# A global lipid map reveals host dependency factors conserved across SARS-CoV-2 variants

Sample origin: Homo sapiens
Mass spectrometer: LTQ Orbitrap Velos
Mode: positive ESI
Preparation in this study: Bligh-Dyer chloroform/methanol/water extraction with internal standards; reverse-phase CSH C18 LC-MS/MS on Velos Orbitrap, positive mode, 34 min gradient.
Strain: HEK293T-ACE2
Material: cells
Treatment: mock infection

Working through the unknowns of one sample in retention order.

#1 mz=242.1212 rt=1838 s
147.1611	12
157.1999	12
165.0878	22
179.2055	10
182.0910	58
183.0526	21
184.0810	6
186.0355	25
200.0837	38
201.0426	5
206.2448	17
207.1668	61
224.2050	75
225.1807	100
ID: Best ion formula, uncertain: C12H20NO2S+. A better scan would help confirm this. Much of the strong signal is not assigned to this ion.

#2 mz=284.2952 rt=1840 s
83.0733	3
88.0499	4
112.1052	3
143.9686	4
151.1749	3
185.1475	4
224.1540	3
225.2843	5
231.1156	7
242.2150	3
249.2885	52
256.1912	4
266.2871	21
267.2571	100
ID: Composition C18H38NO+; not identified further.

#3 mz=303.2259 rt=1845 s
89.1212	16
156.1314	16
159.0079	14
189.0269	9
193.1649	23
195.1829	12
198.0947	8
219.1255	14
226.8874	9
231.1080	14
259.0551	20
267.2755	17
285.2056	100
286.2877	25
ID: Best ion formula, uncertain: C13H32N2NaO4+. Another ion of the same compound would help confirm this. Much of the strong signal is not assigned to this ion.

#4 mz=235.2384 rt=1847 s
118.1227	100	C6H16NO+ loss of C6H15NO
132.1383	8	C7H18NO+ loss of C5H13NO
ID: Best ion formula, uncertain: C12H31N2O2+.

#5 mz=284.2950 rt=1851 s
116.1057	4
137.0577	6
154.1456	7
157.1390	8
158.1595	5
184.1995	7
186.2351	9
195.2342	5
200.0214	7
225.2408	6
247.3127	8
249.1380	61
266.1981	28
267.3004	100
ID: Best ion formula, uncertain: C18H38NO+. Much of the strong signal is not assigned to this ion.

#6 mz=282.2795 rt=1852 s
95.0856	5	C7H11+ loss of C11H25NO
97.1012	10	C7H13+ loss of C11H23NO
100.0758	5	C5H10NO+ loss of C13H26
109.1012	4	C8H13+ loss of C10H23NO
111.1169	8	C8H15+ loss of C10H21NO
114.0915	8	C6H12NO+ loss of C12H24
128.1072	7	C7H14NO+ loss of C11H22
135.1170	7	C10H15+ loss of C8H21NO
142.1229	5	C8H16NO+ loss of C10H20
149.1326	6	C11H17+ loss of C7H19NO
163.1485	4
247.2426	25	C18H31+ loss of H2O + NH3
265.2532	24	C18H33O+ loss of NH3
282.2797	100	precursor
ID: Tentatively the lipid FA 18:1 amide (C18H35NO, [M+H]+).

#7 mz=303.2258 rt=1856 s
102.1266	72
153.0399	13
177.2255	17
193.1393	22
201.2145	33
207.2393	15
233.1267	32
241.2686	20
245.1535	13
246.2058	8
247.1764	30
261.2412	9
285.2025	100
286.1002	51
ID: Best ion formula, uncertain: C13H32N2NaO4+. Another ion of the same compound would help confirm this. Much of the strong signal is not assigned to this ion.

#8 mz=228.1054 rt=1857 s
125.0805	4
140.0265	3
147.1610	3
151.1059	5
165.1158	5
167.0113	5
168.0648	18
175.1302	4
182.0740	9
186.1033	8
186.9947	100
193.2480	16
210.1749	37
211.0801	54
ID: Best ion formula, uncertain: C11H18NO2S+. A better scan would help confirm this. Much of the strong signal is not assigned to this ion.

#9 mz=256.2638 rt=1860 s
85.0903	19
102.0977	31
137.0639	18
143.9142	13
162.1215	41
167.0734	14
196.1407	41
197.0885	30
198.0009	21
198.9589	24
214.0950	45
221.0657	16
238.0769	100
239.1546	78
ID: Best ion formula, uncertain: C16H34NO+. Much of the strong signal is not assigned to this ion.

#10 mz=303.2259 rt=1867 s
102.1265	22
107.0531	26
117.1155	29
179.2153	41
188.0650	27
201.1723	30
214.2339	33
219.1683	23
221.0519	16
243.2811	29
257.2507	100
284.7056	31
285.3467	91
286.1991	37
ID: Best ion formula, uncertain: C13H32N2NaO4+. Another ion of the same compound would help confirm this. Much of the strong signal is not assigned to this ion.

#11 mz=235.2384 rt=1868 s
118.1228	100	C6H16NO+ loss of C6H15NO
132.1384	8	C7H18NO+ loss of C5H13NO
ID: Best ion formula, uncertain: C12H31N2O2+.

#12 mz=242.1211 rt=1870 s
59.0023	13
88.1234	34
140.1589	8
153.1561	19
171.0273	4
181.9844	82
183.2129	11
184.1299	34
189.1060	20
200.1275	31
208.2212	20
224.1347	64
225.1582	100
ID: Best ion formula, uncertain: C12H20NO2S+. A better scan would help confirm this. Much of the strong signal is not assigned to this ion.

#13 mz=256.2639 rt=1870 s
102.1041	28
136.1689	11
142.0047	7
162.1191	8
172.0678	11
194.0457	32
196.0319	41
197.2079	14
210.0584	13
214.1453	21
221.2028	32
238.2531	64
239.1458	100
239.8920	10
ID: Best ion formula, uncertain: C16H34NO+. A better scan would help confirm this. Much of the strong signal is not assigned to this ion.

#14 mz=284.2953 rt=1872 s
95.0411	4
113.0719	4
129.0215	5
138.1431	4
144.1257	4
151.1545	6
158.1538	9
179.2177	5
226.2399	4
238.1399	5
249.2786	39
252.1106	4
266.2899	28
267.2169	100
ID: Best ion formula, uncertain: C18H38NO+. Much of the strong signal is not assigned to this ion.

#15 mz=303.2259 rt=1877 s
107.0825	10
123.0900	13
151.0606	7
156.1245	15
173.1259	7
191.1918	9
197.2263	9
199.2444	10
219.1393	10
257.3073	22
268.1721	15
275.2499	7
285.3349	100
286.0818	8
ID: Fragments with one fitting formula: 156.1245 C6H14N5+.

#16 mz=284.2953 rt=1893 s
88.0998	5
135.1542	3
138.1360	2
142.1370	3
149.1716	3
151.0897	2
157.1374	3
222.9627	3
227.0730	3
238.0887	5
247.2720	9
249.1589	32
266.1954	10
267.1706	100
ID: Best ion formula, uncertain: C18H38NO+. Much of the strong signal is not assigned to this ion.

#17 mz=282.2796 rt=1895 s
95.0856	6	C7H11+ loss of C11H25NO
97.1012	10	C7H13+ loss of C11H23NO
100.0758	5	C5H10NO+ loss of C13H26
109.1013	5	C8H13+ loss of C10H23NO
111.1169	8	C8H15+ loss of C10H21NO
114.0915	8	C6H12NO+ loss of C12H24
121.1012	5	C9H13+ loss of C9H23NO
128.1072	6	C7H14NO+ loss of C11H22
135.1171	7	C10H15+ loss of C8H21NO
142.1229	5	C8H16NO+ loss of C10H20
149.1328	7	C11H17+ loss of C7H19NO
247.2425	24	C18H31+ loss of H2O + NH3
265.2532	23	C18H33O+ loss of NH3
282.2797	100	precursor
ID: Tentatively the lipid FA 18:1 amide (C18H35NO, [M+H]+).

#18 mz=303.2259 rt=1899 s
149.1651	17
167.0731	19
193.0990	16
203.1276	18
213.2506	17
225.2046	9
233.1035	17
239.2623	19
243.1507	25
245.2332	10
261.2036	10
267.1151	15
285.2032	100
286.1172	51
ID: Best ion formula, uncertain: C13H32N2NaO4+. Another ion of the same compound would help confirm this. Much of the strong signal is not assigned to this ion.

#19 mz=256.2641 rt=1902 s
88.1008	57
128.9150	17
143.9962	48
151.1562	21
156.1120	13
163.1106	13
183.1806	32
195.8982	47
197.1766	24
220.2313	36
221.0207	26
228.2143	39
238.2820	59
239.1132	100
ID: Best ion formula, uncertain: C16H34NO+. A better scan would help confirm this. Much of the strong signal is not assigned to this ion.

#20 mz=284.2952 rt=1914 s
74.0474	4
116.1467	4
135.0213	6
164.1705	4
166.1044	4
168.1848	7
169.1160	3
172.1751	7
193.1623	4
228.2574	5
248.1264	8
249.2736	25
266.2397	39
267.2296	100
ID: Best ion formula, uncertain: C18H38NO+. Much of the strong signal is not assigned to this ion.

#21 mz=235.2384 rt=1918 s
118.1227	100	C6H16NO+ loss of C6H15NO
132.1380	6	C7H18NO+ loss of C5H13NO
ID: Best ion formula, uncertain: C12H31N2O2+.

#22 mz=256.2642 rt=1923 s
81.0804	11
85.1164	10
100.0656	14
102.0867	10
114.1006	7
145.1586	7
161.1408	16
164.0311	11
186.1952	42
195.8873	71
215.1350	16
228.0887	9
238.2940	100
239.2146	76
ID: Best ion formula, uncertain: C16H34NO+. A better scan would help confirm this. Much of the strong signal is not assigned to this ion.

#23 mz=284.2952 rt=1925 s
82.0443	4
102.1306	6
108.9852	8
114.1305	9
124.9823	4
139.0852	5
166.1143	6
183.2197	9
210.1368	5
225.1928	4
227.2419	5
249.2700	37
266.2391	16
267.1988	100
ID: Best ion formula, uncertain: C18H38NO+. Much of the strong signal is not assigned to this ion.

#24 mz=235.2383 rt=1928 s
118.1228	100	C6H16NO+ loss of C6H15NO
132.1386	6	C7H18NO+ loss of C5H13NO
ID: Best ion formula, uncertain: C12H31N2O2+.

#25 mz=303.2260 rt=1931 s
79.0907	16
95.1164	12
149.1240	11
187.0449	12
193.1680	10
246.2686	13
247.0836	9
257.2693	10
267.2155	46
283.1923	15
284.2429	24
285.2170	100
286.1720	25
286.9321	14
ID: Best ion formula, uncertain: C13H32N2NaO4+. Another ion of the same compound would help confirm this. Much of the strong signal is not assigned to this ion.

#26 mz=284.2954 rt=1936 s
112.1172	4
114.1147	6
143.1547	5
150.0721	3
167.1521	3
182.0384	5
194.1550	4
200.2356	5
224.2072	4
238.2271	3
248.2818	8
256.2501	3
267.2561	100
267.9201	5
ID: Composition C18H38NO+; not identified further.

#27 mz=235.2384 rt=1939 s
104.1077	2
118.1228	100	C6H16NO+ loss of C6H15NO
132.1388	7	C7H18NO+ loss of C5H13NO
ID: Best ion formula, uncertain: C12H31N2O2+.

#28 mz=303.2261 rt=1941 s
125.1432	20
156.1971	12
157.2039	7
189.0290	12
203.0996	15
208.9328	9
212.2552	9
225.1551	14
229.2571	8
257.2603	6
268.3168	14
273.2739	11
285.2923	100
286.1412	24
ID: Best ion formula, uncertain: C13H32N2NaO4+. Another ion of the same compound would help confirm this. Much of the strong signal is not assigned to this ion.

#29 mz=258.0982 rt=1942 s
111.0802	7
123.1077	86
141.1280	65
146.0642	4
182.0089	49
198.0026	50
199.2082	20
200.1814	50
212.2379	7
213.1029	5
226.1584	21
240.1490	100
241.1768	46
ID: Fragments with one fitting formula: 111.0802 C7H11O+.
